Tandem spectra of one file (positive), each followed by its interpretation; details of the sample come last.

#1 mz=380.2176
86.0966 21 C5H12N+
120.0809 100 C8H10N+
132.1021 12 C6H14NO2+
159.0917 5 C10H11N2+
176.1072 76 C11H14NO+
186.0915 10 C12H12NO+
187.1443 7 C9H19N2O2+
197.1286 5 C10H17N2O2+
215.1393 6 C10H19N2O3+
221.1289 65 C12H17N2O2+
231.1131 8 C13H15N2O2+
233.1496 30 C10H21N2O4+
243.1343 5 C11H19N2O4+
249.1235 43 C13H17N2O3+
263.0814 5
316.0020 3
362.2075 7 C19H28N3O4+ (loss of H2O)
380.2141 3 C19H30N3O5+ (precursor)
-> Tentatively Phe-Leu-Thr, CC(C)CC(NC(=O)C(N)Cc1ccccc1)C(=O)NC(C(=O)O)C(C)O or a related isomer (C19H29N3O5, [M+H]+). Retention time: 2.6 min.

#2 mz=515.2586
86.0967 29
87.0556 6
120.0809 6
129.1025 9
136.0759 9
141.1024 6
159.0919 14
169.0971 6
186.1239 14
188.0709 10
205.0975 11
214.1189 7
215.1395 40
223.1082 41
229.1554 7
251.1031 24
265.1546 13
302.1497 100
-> Fragments with one fitting formula: 159.0919 C10H11N2+, 120.0809 C8H10N+, 87.0556 C3H7N2O+, 86.0967 C5H12N+. No formula scored well. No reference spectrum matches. Retention time: 2.6 min.

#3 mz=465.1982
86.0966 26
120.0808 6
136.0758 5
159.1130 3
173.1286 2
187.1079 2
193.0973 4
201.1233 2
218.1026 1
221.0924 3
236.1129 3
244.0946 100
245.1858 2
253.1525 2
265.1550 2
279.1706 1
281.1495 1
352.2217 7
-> Fragments with one fitting formula: 120.0808 C8H10N+, 86.0966 C5H12N+. Candidate ion formulas, none certain: C21H29N4O8+ (94% of fragment height). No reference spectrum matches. Retention time: 2.7 min.

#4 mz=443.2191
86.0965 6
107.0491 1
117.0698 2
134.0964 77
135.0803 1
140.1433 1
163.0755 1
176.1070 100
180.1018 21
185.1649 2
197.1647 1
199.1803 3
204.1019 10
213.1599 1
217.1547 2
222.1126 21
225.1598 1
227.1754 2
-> Fragments with one fitting formula: 134.0964 C9H12N+, 86.0965 C5H12N+. Candidate ion formulas, none certain: C24H31N2O6+ (100% of fragment height). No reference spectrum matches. Retention time: 2.6 min.

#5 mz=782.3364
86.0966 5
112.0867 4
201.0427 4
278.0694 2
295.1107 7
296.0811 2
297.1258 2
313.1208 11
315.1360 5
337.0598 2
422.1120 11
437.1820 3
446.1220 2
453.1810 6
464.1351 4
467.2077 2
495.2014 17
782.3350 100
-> Fragments with one fitting formula: 112.0867 C5H10N3+, 86.0966 C5H12N+. No formula scored well. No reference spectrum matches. Retention time: 2.6 min.

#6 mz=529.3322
86.0966 37 C5H12N+
110.0714 84
129.1023 12 C6H13N2O+
138.0664 10
143.1180 7 C7H15N2O+
178.1340 26
196.1445 8
197.1283 8 C10H17N2O2+
199.1807 8 C11H23N2O+
214.1551 7
223.1557 71 C13H21NO2+•
242.1497 6
251.1503 100 C11H23O6+
299.1714 6
346.2241 36 C17H32NO6+
353.2187 7
364.2346 19 C20H32N2O4+•
511.3174 10 C27H47N2O5S+ (loss of H2O)
-> Best ion formula, uncertain: C27H49N2O6S+. This spectrum alone may not be enough to confirm it. Retention time: 2.6 min.

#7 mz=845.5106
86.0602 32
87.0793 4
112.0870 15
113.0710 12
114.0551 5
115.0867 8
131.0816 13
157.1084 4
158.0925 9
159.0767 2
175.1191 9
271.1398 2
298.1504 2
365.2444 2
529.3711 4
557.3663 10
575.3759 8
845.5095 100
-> Fragments with one fitting formula: 131.0816 C5H11N2O2+, 115.0867 C5H11N2O+, 114.0551 C5H8NO2+, 113.0710 C5H9N2O+, 86.0602 C4H8NO+. No formula scored well. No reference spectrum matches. Retention time: 2.7 min.

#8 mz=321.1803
86.0966 9 C5H12N+
100.1122 6 C6H14N+
102.0551 5 C4H8NO2+
104.0529 88
120.0809 12 C8H10N+
128.1071 100 C7H14NO+
130.0864 4 C6H12NO2+
136.1121 7 C9H14N+
160.0793 38
162.0915 8 C10H12NO+
174.1127 34 C8H16NO3+
174.1280 44 C12H16N+
178.1591 13 C12H20N+
188.0741 36
208.0970 19 C11H14NO3+
220.1336 4 C13H18NO2+
275.1755 4 C16H23N2O2+ (loss of CH2O2)
321.1805 37 C17H25N2O4+ (precursor)
-> Best ion formula, uncertain: C17H25N2O4+. Retention time: 2.7 min.

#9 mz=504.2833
86.0965 10 C5H12N+
116.0708 2
120.0809 52 C8H10N+
126.0914 2
141.1019 2
143.1180 14 C7H15N2O+
169.0971 2
171.1129 7 C8H15N2O2+
177.1016 2
187.1078 100 C8H15N2O3+
205.0981 3
217.1340 3
229.1549 14 C11H21N2O3+
245.1288 3
263.1388 6 C14H19N2O3+
273.1601 3
318.1814 3
334.1760 13 C17H24N3O4+
-> Best ion formula, uncertain: C25H38N5O6+. Retention time: 2.6 min.

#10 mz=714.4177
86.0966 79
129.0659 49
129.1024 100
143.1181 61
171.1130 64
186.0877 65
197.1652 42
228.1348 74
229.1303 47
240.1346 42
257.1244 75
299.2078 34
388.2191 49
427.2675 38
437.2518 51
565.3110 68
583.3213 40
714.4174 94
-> Fragments with one fitting formula: 129.0659 C5H9N2O2+, 86.0966 C5H12N+. Candidate ion formulas, none certain: C35H60N3O12+ (100% of fragment height). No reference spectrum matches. Retention time: 2.6 min.

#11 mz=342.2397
84.0809 17 C5H10N+
86.0966 12 C5H12N+
126.1278 100 C8H16N+
130.0176 4
140.1434 15 C9H18N+
155.1543 3
183.1493 31 C10H19N2O+
197.1649 18 C11H21N2O+
211.1442 26 C11H19N2O2+
225.1964 25 C13H25N2O+
229.1548 13 C11H21N2O3+
234.0802 20
239.2119 13 C14H27N2O+
243.1704 79 C12H23N2O3+ (loss of C5H9NO)
252.0905 5
253.1907 8 C14H25N2O2+ (loss of C3H7NO2)
296.0798 4
342.2405 23 C17H32N3O4+ (precursor)
-> Likely formula C17H31N3O4 ([M+H]+, ion C17H32N3O4+). Retention time: 2.6 min.

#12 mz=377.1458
89.0598 2
183.0917 2
186.1026 8 C11H12N3+
214.0976 8 C12H12N3O+
217.0973 3
229.0974 14 C13H13N2O2+
239.0816 5 C14H11N2O2+
243.0876 2
244.0955 21
257.1034 100
274.1188 2
282.0871 11 C15H12N3O3+ (loss of C2H9NO3)
299.0894 2
300.0974 8 C15H14N3O4+ (loss of C2H7NO2)
317.1132 6 C16H17N2O5+ (loss of CH4N2O)
334.1400 2
360.1194 42 C17H18N3O6+ (loss of NH3)
377.1454 13 C17H21N4O6+ (precursor)
-> Likely Riboflavin, Cc1cc2nc3c(=O)[nH]c(=O)nc-3n(CC(O)C(O)C(O)CO)c2cc1C (C17H20N4O6, [M+H]+). Likely class: Pteridines and derivatives. Retention time: 2.6 min.
Chance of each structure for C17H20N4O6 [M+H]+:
- Riboflavin, Cc1cc2nc3c(=O)[nH]c(=O)nc-3n(CC(O)C(O)C(O)CO)c2cc1C: 0.83
- something else: 0.17

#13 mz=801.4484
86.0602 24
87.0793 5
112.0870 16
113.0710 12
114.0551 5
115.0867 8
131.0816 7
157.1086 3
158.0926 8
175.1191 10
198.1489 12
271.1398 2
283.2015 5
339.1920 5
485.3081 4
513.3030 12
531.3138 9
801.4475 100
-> Fragments with one fitting formula: 131.0816 C5H11N2O2+, 115.0867 C5H11N2O+, 114.0551 C5H8NO2+, 113.0710 C5H9N2O+, 86.0602 C4H8NO+. No formula scored well. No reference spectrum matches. Retention time: 2.6 min.

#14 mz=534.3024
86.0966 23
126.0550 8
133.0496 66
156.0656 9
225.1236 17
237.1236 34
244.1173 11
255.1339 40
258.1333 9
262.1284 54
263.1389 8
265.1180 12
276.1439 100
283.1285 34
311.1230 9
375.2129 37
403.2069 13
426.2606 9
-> Fragments with one fitting formula: 86.0966 C5H12N+. No formula scored well. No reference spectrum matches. Retention time: 2.6 min.

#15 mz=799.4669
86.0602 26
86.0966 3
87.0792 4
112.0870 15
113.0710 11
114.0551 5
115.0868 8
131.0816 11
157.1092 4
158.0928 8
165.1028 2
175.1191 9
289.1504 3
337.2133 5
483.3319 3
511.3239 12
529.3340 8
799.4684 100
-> Fragments with one fitting formula: 131.0816 C5H11N2O2+, 115.0868 C5H11N2O+, 114.0551 C5H8NO2+, 113.0710 C5H9N2O+, 86.0966 C5H12N+, 86.0602 C4H8NO+. No formula scored well. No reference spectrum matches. Retention time: 2.7 min.

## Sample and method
Organism: Amycolatopsis
Mass spectrometer: Q-Exactive
Preparation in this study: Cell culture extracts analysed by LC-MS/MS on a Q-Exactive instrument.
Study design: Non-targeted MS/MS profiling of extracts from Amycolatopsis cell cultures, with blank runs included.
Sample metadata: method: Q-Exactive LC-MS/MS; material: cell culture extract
Data set: Amycolatopsis Extracts
Accession: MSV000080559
